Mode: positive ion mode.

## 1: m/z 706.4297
60.0816 (3); 86.0970 (10) C5H12N+; 125.0000 (4); 184.0734 (100); 185.0768 (3); 672.4242 (4); 688.4188 (8) C35H63NO10P+ (H2O lost); 706.4326 (22) C35H65NO11P+ precursor
ID: Ion formula probably C35H65NO11P+. RT = 10.8 min

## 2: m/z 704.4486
60.0816 (3); 86.0970 (11) C5H12N+; 125.0000 (5); 184.0734 (100); 704.4494 (35) C36H67NO10P+ precursor
ID: Tentatively the lipid PC 28:3;O2 (C36H66NO10P, [M+H]+). (p = 0.66). RT = 10.8 min

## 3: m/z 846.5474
60.0817 (3); 86.0970 (12) C5H12N+; 87.1003 (2); 104.1074 (2); 125.0000 (6); 184.0734 (100); 185.0769 (16); 186.0778 (7); 814.5473 (3); 830.5427 (11)
ID: Ion formula probably C44H81NO12P+. (p = 0.51). RT = 10.8 min

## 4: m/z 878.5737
86.0970 (11) C5H12N+; 104.1074 (2); 124.9999 (5); 184.0734 (100); 860.5475 (5)
ID: Probably PC 44:12, C52H80NO8P, as [M+H]+. (p = 0.86). RT = 10.9 min

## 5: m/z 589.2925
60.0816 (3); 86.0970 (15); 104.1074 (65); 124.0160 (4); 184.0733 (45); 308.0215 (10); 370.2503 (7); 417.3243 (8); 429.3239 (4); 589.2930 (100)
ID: Fragments with one fitting formula: 104.1074 C5H14NO+, 86.0970 C5H12N+. RT = 10.9 min

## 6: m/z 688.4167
86.0971 (12) C5H12N+; 104.1073 (2); 125.0002 (6); 184.0734 (100); 688.4186 (41) C35H63NO10P+ precursor
ID: Ion C35H63NO10P+, likely [M+H]+ of C35H62NO10P; structure open. (p = 0.86). RT = 10.9 min

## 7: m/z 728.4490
60.0816 (3); 86.0970 (12) C5H12N+; 125.0000 (5); 184.0734 (100); 728.4491 (32) C38H67NO10P+ precursor
ID: Tentatively the lipid PS 32:4 (C38H66NO10P, [M+H]+). (p = 0.67). RT = 10.9 min

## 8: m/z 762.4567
60.0817 (2); 86.0970 (12) C5H12N+; 125.0000 (5); 184.0735 (100); 185.0772 (2); 762.4567 (18) C38H69NO12P+ precursor
ID: Ion formula probably C38H69NO12P+. Class: Glycerophospholipids. (p = 0.83). RT = 10.9 min

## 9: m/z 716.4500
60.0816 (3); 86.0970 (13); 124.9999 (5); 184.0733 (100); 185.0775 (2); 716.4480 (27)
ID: Candidate ion formulas, none certain: C42H63NNaO7+ (93% of fragment height). Fragments with one fitting formula: 86.0970 C5H12N+. RT = 10.9 min

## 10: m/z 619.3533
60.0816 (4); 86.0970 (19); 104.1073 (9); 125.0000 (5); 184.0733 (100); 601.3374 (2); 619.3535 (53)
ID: Fragments with one fitting formula: 104.1073 C5H14NO+, 86.0970 C5H12N+. RT = 11.0 min

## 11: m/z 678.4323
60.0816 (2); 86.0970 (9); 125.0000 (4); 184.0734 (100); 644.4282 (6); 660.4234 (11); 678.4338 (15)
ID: Candidate ion formulas, none certain: C32H66NNaO10P+ (100% of fragment height). Losses from the precursor: H2O to 660.4234. Fragments with one fitting formula: 86.0970 C5H12N+. RT = 11.0 min

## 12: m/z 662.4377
60.0817 (2); 86.0970 (11) C5H12N+; 124.9999 (4); 184.0734 (100); 185.0771 (2); 644.4285 (26); 662.4375 (22) C34H65NO9P+ precursor
ID: Probably PS O-28:2, C34H64NO9P, as [M+H]+. (p = 0.72). RT = 11.0 min

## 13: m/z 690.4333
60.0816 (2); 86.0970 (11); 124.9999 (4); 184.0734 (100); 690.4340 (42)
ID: Candidate ion formulas, none certain: C35H65NO10P+ (100% of fragment height). Top candidate: [M+H]+ of C35H64NO10P. Fragments with one fitting formula: 86.0970 C5H12N+. RT = 11.1 min

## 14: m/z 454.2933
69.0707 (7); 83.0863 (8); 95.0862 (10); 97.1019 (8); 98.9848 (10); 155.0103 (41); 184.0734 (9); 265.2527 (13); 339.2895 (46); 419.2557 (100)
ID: The ion is C21H45NO7P+. RT = 11.3 min

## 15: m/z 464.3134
57.0708 (46) C4H9+; 102.0916 (5) C5H12NO+; 126.0915 (7) C7H12NO+; 184.0733 (12); 264.2686 (27) C18H34N+; 348.3258 (16); 366.3366 (48); 446.3031 (100) C23H45NO5P+ (H2O lost); 447.1185 (5); 464.3150 (8) C23H47NO6P+ precursor
ID: Tentatively the lipid CerP 23:1;O2 (C23H46NO6P, [M+H]+). (p = 0.92). RT = 11.3 min

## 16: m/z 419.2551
69.0707 (9) C5H9+; 81.0705 (9) C6H9+; 83.0862 (9) C6H11+; 95.0860 (12) C7H11+; 98.9846 (19) H4O4P+; 121.1014 (8) C9H13+; 155.0104 (100) C3H8O5P+; 247.2420 (8); 265.2525 (44); 419.2555 (27) C21H40O6P+ precursor
ID: [M+H]+ of C21H39O6P; a weak lead is CPA(18:1(9Z)/0:0), CCCCCCCCC=CCCCCCCCC(=O)OCC1COP(=O)(O)O1 or something close to it. Class: Glycerophospholipids. (p = 0.50). RT = 11.3 min

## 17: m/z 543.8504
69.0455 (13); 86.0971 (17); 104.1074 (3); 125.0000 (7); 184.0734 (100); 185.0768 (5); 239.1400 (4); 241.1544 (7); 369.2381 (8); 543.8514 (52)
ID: Fragments with one fitting formula: 86.0971 C5H12N+, 69.0455 C3H5N2+. RT = 11.3 min

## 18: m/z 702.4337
60.0816 (3); 86.0970 (12) C5H12N+; 125.0000 (5); 184.0734 (100); 702.4336 (35) C36H65NO10P+ precursor
ID: Tentatively the lipid PS 30:3 (C36H64NO10P, [M+H]+). (p = 0.54). RT = 11.3 min

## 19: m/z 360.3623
58.0660 (10) C3H8N+; 71.0716 (18); 71.0760 (8); 87.1113 (2); 91.0549 (15) C7H7+; 187.9431 (2); 268.3017 (16) C18H38N+ (C7H8 lost); 287.7793 (2); 356.0452 (3); 360.3620 (100) C25H46N+ precursor
ID: The ion is C25H46N+. Class: Benzene and substituted derivatives. A better scan would help confirm this. (p = 0.97). RT = 11.3 min

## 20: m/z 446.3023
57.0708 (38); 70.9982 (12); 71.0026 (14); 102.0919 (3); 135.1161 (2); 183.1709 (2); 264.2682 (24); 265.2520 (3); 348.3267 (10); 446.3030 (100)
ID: The ion is C23H45NO5P+. This ion alone may not settle the call. RT = 11.3 min

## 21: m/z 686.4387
60.0816 (3); 70.9645 (4); 86.0971 (12) C5H12N+; 125.0000 (5); 184.0734 (100); 686.4389 (34) C36H65NO9P+ precursor
ID: Ion formula probably C36H65NO9P+. Class: Glycerophospholipids. (p = 0.63). RT = 11.3 min

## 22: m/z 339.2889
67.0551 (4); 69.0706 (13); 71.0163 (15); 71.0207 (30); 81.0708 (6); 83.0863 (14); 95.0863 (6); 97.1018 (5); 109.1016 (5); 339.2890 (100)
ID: The ion is C21H39O3+. RT = 11.3 min

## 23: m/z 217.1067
55.0550 (5) C4H7+; 83.0497 (9) C5H7O+; 89.0603 (14) C4H9O2+; 101.0601 (14) C5H9O2+; 111.0444 (56) C6H7O2+; 129.0548 (20) C6H9O3+ (C4H8O2 lost); 155.0703 (91) C8H11O3+ (C2H6O2 lost); 173.0809 (96) C8H13O4+ (C2H4O lost); 199.0965 (12) C10H15O4+ (H2O lost); 217.1071 (100) C10H17O5+ precursor
ID: Tentatively Lactone G (AA-DEG), O=C1CCCCC(=O)OCCOCCO1 (C10H16O5, [M+H]+). (p = 0.62). RT = 11.4 min.
Possible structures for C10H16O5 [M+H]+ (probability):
  0.62 Lactone G (AA-DEG), O=C1CCCCC(=O)OCCOCCO1
  0.38 something else

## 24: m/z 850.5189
60.0816 (3); 86.0970 (16) C5H12N+; 104.1074 (3); 125.0000 (6); 184.0734 (100); 185.0770 (8); 186.0778 (3); 667.4549 (6); 850.5256 (17) C44H78NNaO11P+ precursor
ID: Ion formula probably C44H78NNaO11P+. Class: Glycerophospholipids. This ion alone may not settle the call. (p = 0.84). RT = 11.4 min

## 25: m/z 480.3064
69.0456 (6); 86.0969 (38) C5H12N+; 140.0108 (20) C2H7NO4P+; 184.0733 (100); 199.0182 (11); 223.0636 (20); 249.9593 (7); 297.0849 (12); 339.2896 (22) C21H39O3+; 463.2650 (6)
ID: Ion formula probably C23H47NO7P+. (p = 0.51). RT = 11.4 min

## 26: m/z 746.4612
60.0817 (2); 86.0971 (13) C5H12N+; 104.1073 (2); 125.0000 (7); 184.0735 (100); 185.0774 (4); 746.4598 (14) C38H69NO11P+ precursor
ID: Tentatively the lipid PC 30:4;O3 (C38H68NO11P, [M+H]+). (p = 0.85). RT = 11.4 min

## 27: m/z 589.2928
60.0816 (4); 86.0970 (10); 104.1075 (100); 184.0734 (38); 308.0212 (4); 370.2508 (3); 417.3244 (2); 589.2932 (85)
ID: Fragments with one fitting formula: 104.1075 C5H14NO+, 86.0970 C5H12N+. RT = 11.4 min

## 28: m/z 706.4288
60.0816 (2); 86.0970 (12) C5H12N+; 125.0000 (5); 184.0735 (100); 672.4233 (4); 688.4190 (8) C35H63NO10P+ (H2O lost); 706.4294 (22) C35H65NO11P+ precursor
ID: Ion formula probably C35H65NO11P+. RT = 11.4 min

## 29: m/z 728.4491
60.0816 (3); 86.0970 (13) C5H12N+; 125.0001 (6); 184.0734 (100); 185.0770 (3); 728.4476 (21) C38H67NO10P+ precursor
ID: Tentatively the lipid PS 32:4 (C38H66NO10P, [M+H]+). (p = 0.66). RT = 11.4 min

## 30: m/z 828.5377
60.0816 (3); 86.0970 (13) C5H12N+; 104.1073 (2); 124.9999 (6); 184.0733 (100); 185.0767 (4); 812.5413 (4)
ID: Probably PC 36:5;O3, C44H78NO11P, as [M+H]+. (p = 0.79). RT = 11.4 min

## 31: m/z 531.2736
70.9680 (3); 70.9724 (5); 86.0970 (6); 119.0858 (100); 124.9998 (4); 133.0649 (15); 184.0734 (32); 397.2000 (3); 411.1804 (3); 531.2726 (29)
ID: Fragments with one fitting formula: 119.0858 C9H11+, 86.0970 C5H12N+. RT = 11.4 min

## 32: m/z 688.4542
60.0816 (3); 86.0970 (12) C5H12N+; 124.9999 (5); 184.0735 (100); 688.4548 (41) C36H67NO9P+ precursor
ID: Ion formula probably C36H67NO9P+. Class: Glycerophospholipids. (p = 0.88). RT = 11.5 min

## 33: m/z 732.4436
60.0817 (3); 86.0970 (14) C5H12N+; 104.1073 (2); 125.0000 (6); 184.0734 (100); 185.0766 (3); 714.4354 (3); 732.4477 (13) C37H67NO11P+ precursor
ID: Ion formula probably C37H67NO11P+. (p = 0.65). RT = 11.5 min

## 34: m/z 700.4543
60.0816 (3); 86.0970 (13) C5H12N+; 125.0000 (5); 184.0735 (100); 700.4550 (38) C37H67NO9P+ precursor
ID: Ion formula probably C37H67NO9P+. A better scan would help confirm this. (p = 0.71). RT = 11.5 min

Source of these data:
Acquired on: Q Exactive
Preparation in this study: Mouse whole brain chloroform lipid extract diluted 3x; reverse phase LC, Q Exactive, positive electrospray, MS/MS with inclusion list at several collision energies.
Study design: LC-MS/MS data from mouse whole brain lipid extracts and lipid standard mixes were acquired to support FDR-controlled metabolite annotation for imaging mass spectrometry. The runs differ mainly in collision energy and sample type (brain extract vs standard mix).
Material: lipid standard mix
Run type: standard
Method: reverse phase LC, Q Exactive, positive mode
Project: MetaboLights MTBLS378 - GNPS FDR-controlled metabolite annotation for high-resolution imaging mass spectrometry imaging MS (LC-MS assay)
Tags: GNPS Metabolomics MetaboLights
Accession: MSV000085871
